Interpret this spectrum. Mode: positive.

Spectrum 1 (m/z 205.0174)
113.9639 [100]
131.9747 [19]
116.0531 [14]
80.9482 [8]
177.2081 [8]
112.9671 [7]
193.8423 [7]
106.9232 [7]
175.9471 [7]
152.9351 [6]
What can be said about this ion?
Likely inorganic or metal-containing ion. Estimated probability 0.80. Eluted at 6.2 min.

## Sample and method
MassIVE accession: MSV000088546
